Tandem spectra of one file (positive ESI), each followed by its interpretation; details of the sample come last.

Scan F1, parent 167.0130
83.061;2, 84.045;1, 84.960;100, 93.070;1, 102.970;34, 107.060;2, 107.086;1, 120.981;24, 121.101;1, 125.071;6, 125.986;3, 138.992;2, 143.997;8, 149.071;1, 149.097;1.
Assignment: Likely inorganic or metal-containing ion. It comes off at 335 s.

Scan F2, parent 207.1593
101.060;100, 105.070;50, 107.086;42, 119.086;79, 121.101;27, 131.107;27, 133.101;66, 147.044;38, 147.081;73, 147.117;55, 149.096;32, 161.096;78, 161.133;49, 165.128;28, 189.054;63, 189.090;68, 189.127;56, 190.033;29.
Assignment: Ion C10H23O4+, likely [M+H]+ of C10H22O4; structure open. Much of the strong signal is not assigned to this ion. It comes off at 79 s.

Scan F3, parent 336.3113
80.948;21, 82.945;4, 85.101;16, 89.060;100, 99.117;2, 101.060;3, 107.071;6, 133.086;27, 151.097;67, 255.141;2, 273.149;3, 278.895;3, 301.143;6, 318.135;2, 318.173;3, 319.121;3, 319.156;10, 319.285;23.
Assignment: Tentatively Triethylene Glycol Monododecyl Ether, CCCCCCCCCCCCOCCOCCOCCO or a related isomer (C18H38O4, [M+NH4]+). Class: Organooxygen compounds. It comes off at 452 s.
Peak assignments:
85.101 C6H13+
107.071 C4H11O3+
151.097 C6H15O4+
319.285 C18H39O4+ (NH3 lost)
Candidates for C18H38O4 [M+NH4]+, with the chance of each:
Triethylene Glycol Monododecyl Ether, CCCCCCCCCCCCOCCOCCOCCO (0.70)
2-[2-[2-(10-methylundecoxy)ethoxy]ethoxy]ethanol, CC(C)CCCCCCCCCOCCOCCOCCO (0.06)
2-[2-[2-(3-methylundecoxy)ethoxy]ethoxy]ethanol, CCCCCCCCC(C)CCOCCOCCOCCO (0.05)
2-[2-[2-(9-methylundecoxy)ethoxy]ethoxy]ethanol, CCC(C)CCCCCCCCOCCOCCOCCO (0.04)
2-[2-[2-(5-methylundecoxy)ethoxy]ethoxy]ethanol, CCCCCCC(C)CCCCOCCOCCOCCO (0.03)
none of these (0.12)

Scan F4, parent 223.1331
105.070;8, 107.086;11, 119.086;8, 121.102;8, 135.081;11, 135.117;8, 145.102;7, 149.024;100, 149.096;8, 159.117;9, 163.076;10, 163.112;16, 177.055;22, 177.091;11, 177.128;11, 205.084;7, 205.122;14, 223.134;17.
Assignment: Ion C13H19O3+, likely [M+H]+ of C13H18O3; structure open. Much of the strong signal is not assigned to this ion. It comes off at 241 s.

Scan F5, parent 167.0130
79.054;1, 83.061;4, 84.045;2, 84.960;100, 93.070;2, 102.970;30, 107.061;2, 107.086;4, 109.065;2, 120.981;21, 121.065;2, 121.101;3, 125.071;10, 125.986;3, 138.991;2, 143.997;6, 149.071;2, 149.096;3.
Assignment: Likely inorganic or metal-containing ion. It comes off at 45 s.

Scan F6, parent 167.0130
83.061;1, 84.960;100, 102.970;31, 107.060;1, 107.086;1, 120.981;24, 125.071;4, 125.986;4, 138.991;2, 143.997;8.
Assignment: Likely inorganic or metal-containing ion. It comes off at 424 s.

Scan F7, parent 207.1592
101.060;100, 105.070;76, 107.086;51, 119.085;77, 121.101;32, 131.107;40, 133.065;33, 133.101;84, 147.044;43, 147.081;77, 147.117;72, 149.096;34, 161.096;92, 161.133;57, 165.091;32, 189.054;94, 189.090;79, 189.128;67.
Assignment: Ion C10H23O4+, likely [M+H]+ of C10H22O4; structure open. Much of the strong signal is not assigned to this ion. It comes off at 109 s.

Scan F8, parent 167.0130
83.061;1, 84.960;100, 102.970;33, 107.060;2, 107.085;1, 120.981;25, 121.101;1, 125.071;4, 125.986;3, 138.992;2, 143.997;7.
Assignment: Likely inorganic or metal-containing ion. It comes off at 403 s.

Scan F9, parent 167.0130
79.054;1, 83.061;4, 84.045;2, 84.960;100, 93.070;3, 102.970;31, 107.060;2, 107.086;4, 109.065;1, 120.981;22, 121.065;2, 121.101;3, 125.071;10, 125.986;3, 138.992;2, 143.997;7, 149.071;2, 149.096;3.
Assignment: Likely inorganic or metal-containing ion. It comes off at 213 s.

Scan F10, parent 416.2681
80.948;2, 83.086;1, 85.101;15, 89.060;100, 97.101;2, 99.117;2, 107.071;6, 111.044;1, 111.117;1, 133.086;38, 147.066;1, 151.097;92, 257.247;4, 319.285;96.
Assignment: Tentatively 2-[2-(2-dodecoxyethoxy)ethoxy]ethyl hydrogen sulfate, CCCCCCCCCCCCOCCOCCOCCOS(=O)(=O)O or a related isomer (C18H38O7S, [M+NH4]+). Class: Organic sulfuric acids and derivatives. It comes off at 446 s.
Peak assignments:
85.101 C6H13+
89.060 C4H9O2+
107.071 C4H11O3+
133.086 C6H13O3+
151.097 C6H15O4+
257.247 C16H33O2+
319.285 C18H39O4+ (H3NO3S lost)
Candidates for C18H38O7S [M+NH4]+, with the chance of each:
2-[2-(2-dodecoxyethoxy)ethoxy]ethyl hydrogen sulfate, CCCCCCCCCCCCOCCOCCOCCOS(=O)(=O)O (0.48)
none of these (0.52)

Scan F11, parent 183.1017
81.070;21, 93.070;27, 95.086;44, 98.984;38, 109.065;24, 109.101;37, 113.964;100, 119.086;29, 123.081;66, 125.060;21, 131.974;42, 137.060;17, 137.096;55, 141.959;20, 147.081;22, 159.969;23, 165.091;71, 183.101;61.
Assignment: Ion C10H15O3+, likely [M+H]+ of C10H14O3; structure open. It comes off at 111 s.
Peak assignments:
81.070 C6H9+
93.070 C7H9+ (C3H6O3 lost)
95.086 C7H11+ (C3H4O3 lost)
109.065 C7H9O+ (C3H6O2 lost)
109.101 C8H13+ (C2H2O3 lost)
119.086 C9H11+ (CH2O2 + H2O lost)
123.081 C8H11O+ (C2H4O2 lost)
125.060 C7H9O2+ (C3H6O lost)
137.060 C8H9O2+ (C2H6O lost)
137.096 C9H13O+ (CH2O2 lost)
147.081 C10H11O+ (2 H2O lost)
165.091 C10H13O2+ (H2O lost)
183.101 C10H15O3+ precursor

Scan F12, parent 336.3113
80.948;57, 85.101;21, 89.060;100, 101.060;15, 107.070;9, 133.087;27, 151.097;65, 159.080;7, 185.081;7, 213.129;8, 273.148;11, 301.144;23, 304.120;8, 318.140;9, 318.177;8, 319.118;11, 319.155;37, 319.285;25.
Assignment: [M+NH4]+ of C18H38O4; probably Triethylene Glycol Monododecyl Ether, CCCCCCCCCCCCOCCOCCOCCO or a near isomer. Class: Organooxygen compounds. It comes off at 397 s.
Peak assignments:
85.101 C6H13+
101.060 C5H9O2+
107.070 C4H11O3+
151.097 C6H15O4+
319.285 C18H39O4+ (NH3 lost)
Candidates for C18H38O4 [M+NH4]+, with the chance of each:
Triethylene Glycol Monododecyl Ether, CCCCCCCCCCCCOCCOCCOCCO (0.43)
none of these (0.57)

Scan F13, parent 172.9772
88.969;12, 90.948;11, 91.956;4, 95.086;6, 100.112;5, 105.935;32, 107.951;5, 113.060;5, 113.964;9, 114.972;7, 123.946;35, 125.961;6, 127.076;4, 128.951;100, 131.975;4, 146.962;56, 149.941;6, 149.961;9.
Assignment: Likely inorganic or metal-containing ion. It comes off at 48 s.

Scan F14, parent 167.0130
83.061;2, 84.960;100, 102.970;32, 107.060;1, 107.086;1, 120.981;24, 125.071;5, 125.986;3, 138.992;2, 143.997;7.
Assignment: Likely inorganic or metal-containing ion. It comes off at 367 s.

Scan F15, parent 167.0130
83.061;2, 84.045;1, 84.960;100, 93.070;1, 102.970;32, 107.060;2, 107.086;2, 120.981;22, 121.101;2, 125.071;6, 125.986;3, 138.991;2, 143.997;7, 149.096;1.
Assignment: Likely inorganic or metal-containing ion. It comes off at 304 s.

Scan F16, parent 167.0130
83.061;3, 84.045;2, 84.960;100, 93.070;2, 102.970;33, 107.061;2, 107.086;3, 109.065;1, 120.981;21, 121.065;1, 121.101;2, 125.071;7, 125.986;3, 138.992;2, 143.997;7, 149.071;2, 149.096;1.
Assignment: Likely inorganic or metal-containing ion. It comes off at 260 s.

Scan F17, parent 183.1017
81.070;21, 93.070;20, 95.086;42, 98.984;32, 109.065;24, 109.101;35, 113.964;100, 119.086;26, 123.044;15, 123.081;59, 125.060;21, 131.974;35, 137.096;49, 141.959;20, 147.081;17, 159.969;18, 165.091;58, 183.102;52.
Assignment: Ion C10H15O3+, likely [M+H]+ of C10H14O3; structure open. It comes off at 51 s.
Peak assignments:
81.070 C6H9+
93.070 C7H9+ (C3H6O3 lost)
95.086 C7H11+ (C3H4O3 lost)
109.065 C7H9O+ (C3H6O2 lost)
109.101 C8H13+ (C2H2O3 lost)
119.086 C9H11+ (CH2O2 + H2O lost)
123.044 C7H7O2+ (C3H8O lost)
123.081 C8H11O+ (C2H4O2 lost)
125.060 C7H9O2+ (C3H6O lost)
137.096 C9H13O+ (CH2O2 lost)
147.081 C10H11O+ (2 H2O lost)
165.091 C10H13O2+ (H2O lost)
183.102 C10H15O3+ precursor

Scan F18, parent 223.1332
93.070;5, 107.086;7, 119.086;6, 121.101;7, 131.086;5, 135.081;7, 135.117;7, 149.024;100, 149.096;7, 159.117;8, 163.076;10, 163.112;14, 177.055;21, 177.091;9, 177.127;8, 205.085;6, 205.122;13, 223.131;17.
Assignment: Ion C13H19O3+, likely [M+H]+ of C13H18O3; structure open. Much of the strong signal is not assigned to this ion. It comes off at 123 s.

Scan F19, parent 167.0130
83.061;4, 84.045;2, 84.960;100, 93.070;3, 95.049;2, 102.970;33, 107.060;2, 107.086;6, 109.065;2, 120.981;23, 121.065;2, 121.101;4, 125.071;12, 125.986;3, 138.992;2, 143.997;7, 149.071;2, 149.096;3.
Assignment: Likely inorganic or metal-containing ion. It comes off at 179 s.

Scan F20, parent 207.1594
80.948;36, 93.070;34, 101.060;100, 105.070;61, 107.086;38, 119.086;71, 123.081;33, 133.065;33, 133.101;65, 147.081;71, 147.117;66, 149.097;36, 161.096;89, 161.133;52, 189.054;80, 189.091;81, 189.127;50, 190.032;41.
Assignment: Ion C10H23O4+, likely [M+H]+ of C10H22O4; structure open. Much of the strong signal is not assigned to this ion. It comes off at 162 s.

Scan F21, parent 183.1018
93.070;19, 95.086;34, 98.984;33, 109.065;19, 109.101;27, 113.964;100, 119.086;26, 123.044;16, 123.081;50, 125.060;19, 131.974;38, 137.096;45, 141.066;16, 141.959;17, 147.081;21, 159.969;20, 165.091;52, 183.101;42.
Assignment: Ion C10H15O3+, likely [M+H]+ of C10H14O3; structure open. It comes off at 170 s.
Peak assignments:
93.070 C7H9+ (C3H6O3 lost)
95.086 C7H11+ (C3H4O3 lost)
109.065 C7H9O+ (C3H6O2 lost)
109.101 C8H13+ (C2H2O3 lost)
119.086 C9H11+ (CH2O2 + H2O lost)
123.044 C7H7O2+ (C3H8O lost)
123.081 C8H11O+ (C2H4O2 lost)
125.060 C7H9O2+ (C3H6O lost)
137.096 C9H13O+ (CH2O2 lost)
147.081 C10H11O+ (2 H2O lost)
165.091 C10H13O2+ (H2O lost)
183.101 C10H15O3+ precursor

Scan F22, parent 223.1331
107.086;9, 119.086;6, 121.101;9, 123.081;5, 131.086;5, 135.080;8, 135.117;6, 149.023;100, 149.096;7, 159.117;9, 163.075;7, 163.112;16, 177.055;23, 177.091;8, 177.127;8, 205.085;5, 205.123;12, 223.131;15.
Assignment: Ion C13H19O3+, likely [M+H]+ of C13H18O3; structure open. Much of the strong signal is not assigned to this ion. It comes off at 96 s.

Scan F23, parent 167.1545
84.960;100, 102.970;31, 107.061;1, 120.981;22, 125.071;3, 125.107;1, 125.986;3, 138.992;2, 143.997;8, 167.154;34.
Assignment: Ion formula probably C10H19N2+. The call may need more than this one scan. Much of the strong signal is not assigned to this ion. It comes off at 460 s.

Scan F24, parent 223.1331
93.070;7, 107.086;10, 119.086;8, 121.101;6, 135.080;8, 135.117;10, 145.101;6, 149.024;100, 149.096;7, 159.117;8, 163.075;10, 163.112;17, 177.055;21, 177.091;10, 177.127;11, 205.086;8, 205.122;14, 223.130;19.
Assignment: Ion C13H19O3+, likely [M+H]+ of C13H18O3; structure open. Much of the strong signal is not assigned to this ion. It comes off at 157 s.

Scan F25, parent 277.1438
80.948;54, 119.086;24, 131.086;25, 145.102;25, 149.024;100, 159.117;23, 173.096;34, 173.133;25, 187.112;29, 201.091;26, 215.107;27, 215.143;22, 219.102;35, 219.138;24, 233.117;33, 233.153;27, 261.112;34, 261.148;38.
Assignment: Ion formula probably C16H21O4+. It comes off at 140 s.
Peak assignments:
119.086 C9H11+
131.086 C10H11+
145.102 C11H13+
149.024 C8H5O3+
159.117 C12H15+
173.096 C12H13O+
173.133 C13H17+
187.112 C13H15O+ (C3H6O3 lost)
201.091 C13H13O2+ (C3H8O2 lost)
215.107 C14H15O2+ (C2H6O2 lost)
215.143 C15H19O+ (CH2O3 lost)
219.102 C13H15O3+ (C3H6O lost)
219.138 C14H19O2+ (C2H2O2 lost)
233.117 C14H17O3+ (C2H4O lost)
261.112 C15H17O4+ (CH4 lost)

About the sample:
MS platform: Q Exactive
Study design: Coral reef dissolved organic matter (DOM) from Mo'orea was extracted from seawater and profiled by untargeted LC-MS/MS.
Run type: blank
Method: Q Exactive LC-MS/MS, PPL extract
Data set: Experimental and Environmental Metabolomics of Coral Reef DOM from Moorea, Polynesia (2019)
